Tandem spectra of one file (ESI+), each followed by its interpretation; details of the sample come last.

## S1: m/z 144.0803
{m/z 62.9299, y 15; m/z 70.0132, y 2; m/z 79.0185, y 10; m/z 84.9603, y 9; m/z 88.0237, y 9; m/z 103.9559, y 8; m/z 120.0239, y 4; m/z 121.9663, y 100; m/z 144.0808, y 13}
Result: Reads as inorganic or metal-containing ion. Confidence 0.80. Retention 3.3 min.

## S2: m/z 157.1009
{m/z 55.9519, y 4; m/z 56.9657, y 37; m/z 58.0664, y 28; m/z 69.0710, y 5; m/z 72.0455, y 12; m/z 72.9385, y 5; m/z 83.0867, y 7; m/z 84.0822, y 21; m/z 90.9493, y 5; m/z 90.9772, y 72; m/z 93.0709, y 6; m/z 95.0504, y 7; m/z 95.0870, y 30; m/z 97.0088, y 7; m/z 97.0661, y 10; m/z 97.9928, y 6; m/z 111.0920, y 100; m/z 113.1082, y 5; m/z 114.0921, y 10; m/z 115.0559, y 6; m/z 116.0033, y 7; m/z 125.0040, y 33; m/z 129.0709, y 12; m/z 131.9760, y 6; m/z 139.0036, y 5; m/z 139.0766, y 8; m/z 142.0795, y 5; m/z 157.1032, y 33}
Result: Mass differences fit C2H4 to 129.0709. By mass alone: 129.0709 C10H9+, 95.0870 C7H11+, 93.0709 C7H9+, 83.0867 C6H11+. Retention 3.0 min.

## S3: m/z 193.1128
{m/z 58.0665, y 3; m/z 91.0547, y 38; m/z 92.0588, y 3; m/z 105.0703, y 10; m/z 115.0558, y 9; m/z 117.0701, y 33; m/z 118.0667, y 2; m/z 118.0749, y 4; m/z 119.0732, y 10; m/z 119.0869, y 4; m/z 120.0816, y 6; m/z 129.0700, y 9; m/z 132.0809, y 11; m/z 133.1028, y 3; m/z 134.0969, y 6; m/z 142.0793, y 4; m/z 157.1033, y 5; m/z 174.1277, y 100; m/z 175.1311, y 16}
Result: No annotation. Retention 3.2 min.

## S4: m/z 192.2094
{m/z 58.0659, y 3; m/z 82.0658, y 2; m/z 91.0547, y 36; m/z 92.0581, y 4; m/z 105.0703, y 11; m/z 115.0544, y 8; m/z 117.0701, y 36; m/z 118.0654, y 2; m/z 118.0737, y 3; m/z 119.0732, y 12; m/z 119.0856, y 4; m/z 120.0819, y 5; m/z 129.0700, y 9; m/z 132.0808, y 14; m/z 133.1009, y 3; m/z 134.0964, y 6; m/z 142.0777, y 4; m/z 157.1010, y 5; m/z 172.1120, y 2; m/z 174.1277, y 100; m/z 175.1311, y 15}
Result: Not annotated. Retention 3.2 min.

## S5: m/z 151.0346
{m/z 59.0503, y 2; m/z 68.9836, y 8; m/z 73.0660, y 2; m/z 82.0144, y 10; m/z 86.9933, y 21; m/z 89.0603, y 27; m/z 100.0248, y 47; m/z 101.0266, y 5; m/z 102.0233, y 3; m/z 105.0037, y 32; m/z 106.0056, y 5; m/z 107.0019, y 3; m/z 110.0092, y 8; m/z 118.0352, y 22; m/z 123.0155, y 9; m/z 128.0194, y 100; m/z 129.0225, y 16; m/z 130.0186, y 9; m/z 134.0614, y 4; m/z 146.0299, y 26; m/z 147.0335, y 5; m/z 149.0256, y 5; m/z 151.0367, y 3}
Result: Reads as magnesium adduct ion (MgC5H7N2O2+). Confidence 0.79. Retention 3.3 min.

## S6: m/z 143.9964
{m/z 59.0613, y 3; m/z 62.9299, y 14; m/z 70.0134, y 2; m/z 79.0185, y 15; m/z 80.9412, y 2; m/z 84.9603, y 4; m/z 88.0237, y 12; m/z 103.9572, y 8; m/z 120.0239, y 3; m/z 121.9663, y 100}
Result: Reads as inorganic or metal-containing ion. This scan alone may not settle the call. Confidence 0.76. Retention 3.2 min.

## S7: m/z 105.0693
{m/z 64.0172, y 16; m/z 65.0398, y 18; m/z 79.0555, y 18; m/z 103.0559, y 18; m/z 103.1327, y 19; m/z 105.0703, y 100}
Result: Best ion formula, uncertain: C8H9+. Retention 3.3 min.

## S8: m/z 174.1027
{m/z 55.0554, y 3; m/z 59.9714, y 3; m/z 80.0574, y 3; m/z 91.0548, y 86, ion C7H7+ (loss of C3H5N3); m/z 92.0591, y 5; m/z 105.0702, y 25, ion C8H9+ (loss of C2H3N3); m/z 115.0559, y 17, ion C9H7+ (loss of CH5N3); m/z 117.0702, y 100, ion C9H9+ (loss of CH3N3); m/z 118.0667, y 6, ion C8H8N+ (loss of C2H4N2); m/z 118.0743, y 5; m/z 119.0736, y 28; m/z 120.0821, y 7, ion C8H10N+ (loss of C2H2N2); m/z 125.0037, y 4; m/z 129.0717, y 19; m/z 131.0865, y 4; m/z 132.0809, y 34, ion C9H10N+ (loss of CH2N2); m/z 133.1021, y 4; m/z 137.0562, y 3; m/z 142.0788, y 8; m/z 157.1034, y 13; m/z 172.1132, y 6; m/z 174.1064, y 6}
Result: C10H12N3+; most likely C10H11N3 as [M+H]+. No structure assigned. Confidence 0.74. Retention 3.0 min.

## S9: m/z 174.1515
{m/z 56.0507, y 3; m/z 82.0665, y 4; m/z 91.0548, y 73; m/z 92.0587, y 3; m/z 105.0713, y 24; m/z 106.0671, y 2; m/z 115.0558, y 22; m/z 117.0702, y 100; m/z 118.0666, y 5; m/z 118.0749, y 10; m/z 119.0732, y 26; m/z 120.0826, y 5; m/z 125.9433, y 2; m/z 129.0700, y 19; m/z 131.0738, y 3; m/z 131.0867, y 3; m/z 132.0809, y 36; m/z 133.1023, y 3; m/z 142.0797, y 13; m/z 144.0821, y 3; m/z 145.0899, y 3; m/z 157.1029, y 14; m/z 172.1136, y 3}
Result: Not annotated. Retention 3.3 min.

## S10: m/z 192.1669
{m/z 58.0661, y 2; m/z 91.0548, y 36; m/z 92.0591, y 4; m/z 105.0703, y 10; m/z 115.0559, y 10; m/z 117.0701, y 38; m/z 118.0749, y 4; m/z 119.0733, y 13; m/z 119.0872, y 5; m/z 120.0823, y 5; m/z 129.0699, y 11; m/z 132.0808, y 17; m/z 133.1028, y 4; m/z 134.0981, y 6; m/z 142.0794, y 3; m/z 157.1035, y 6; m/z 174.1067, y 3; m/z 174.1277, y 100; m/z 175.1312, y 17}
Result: No confident match or formula. Retention 3.2 min.

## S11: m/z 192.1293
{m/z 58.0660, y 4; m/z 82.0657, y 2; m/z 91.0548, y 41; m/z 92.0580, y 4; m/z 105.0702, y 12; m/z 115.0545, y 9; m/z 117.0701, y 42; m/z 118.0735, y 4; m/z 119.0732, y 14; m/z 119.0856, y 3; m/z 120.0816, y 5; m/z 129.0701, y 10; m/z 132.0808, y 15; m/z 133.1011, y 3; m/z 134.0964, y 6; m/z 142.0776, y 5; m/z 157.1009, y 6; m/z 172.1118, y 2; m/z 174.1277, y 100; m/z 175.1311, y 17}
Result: Unassigned. Retention 3.2 min.

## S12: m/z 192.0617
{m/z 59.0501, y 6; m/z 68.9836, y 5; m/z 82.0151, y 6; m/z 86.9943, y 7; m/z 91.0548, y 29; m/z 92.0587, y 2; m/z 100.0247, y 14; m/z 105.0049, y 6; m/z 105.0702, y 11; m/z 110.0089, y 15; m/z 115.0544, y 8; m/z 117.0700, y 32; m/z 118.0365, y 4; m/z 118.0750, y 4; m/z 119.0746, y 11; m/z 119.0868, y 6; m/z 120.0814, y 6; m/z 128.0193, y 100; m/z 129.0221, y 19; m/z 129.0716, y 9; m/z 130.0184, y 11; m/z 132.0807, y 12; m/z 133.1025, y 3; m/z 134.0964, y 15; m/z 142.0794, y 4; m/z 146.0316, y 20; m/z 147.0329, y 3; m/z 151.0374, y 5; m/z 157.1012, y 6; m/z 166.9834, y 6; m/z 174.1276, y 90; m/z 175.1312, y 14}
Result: By mass alone: 119.0868 C9H11+, 91.0548 C7H7+. Retention 3.1 min.

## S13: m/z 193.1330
{m/z 58.0660, y 3; m/z 82.0658, y 3; m/z 91.0548, y 37, ion C7H7+ (loss of C4H10N2O); m/z 92.0580, y 4; m/z 105.0703, y 11, ion C8H9+ (loss of C3H8N2O); m/z 115.0545, y 8, ion C9H7+ (loss of C2H10N2O); m/z 117.0701, y 34, ion C9H9+ (loss of C2H8N2O); m/z 118.0652, y 3; m/z 118.0737, y 4; m/z 119.0733, y 12; m/z 119.0857, y 4; m/z 120.0820, y 5, ion C8H10N+ (loss of C3H7NO); m/z 129.0699, y 10, ion C10H9+ (loss of CH8N2O); m/z 132.0809, y 15, ion C9H10N+ (loss of C2H7NO); m/z 133.1014, y 2; m/z 134.0967, y 7, ion C9H12N+ (loss of C2H5NO); m/z 142.0779, y 5; m/z 157.1013, y 6; m/z 174.1278, y 100; m/z 175.1313, y 19}
Result: Best ion formula, uncertain: C11H17N2O+. Confidence 0.54. Retention 3.2 min.

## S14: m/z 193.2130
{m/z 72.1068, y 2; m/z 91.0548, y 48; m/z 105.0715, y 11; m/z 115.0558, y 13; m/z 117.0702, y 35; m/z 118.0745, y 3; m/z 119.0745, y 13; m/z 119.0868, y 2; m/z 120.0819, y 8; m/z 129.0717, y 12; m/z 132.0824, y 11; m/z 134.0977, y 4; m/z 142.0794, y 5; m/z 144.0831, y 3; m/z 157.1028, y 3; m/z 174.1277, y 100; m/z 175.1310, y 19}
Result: No confident match or formula. Retention 3.0 min.

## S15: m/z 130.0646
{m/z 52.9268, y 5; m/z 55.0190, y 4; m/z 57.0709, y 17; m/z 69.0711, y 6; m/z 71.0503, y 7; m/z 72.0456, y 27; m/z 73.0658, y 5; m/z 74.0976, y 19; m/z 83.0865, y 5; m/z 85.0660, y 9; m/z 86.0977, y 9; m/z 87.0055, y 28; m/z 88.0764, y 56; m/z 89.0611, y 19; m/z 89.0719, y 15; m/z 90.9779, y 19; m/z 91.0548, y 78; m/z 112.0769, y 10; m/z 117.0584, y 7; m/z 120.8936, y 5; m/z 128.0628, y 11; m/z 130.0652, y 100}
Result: Best ion formula, uncertain: C9H8N+. Retention 3.3 min.

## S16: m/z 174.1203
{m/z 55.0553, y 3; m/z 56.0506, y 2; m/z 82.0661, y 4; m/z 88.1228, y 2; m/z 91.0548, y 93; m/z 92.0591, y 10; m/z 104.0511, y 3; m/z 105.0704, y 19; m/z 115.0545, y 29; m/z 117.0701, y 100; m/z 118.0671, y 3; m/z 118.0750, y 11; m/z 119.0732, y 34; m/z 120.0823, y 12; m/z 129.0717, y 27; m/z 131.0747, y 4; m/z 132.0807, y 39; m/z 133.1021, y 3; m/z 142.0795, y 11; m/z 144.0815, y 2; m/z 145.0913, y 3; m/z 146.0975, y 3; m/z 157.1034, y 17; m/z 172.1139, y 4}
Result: Unassigned. Retention 3.2 min.

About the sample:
Study organism: Law enforcement seizures, Powder
Material: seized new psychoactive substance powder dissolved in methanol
Extract: methanol
Project: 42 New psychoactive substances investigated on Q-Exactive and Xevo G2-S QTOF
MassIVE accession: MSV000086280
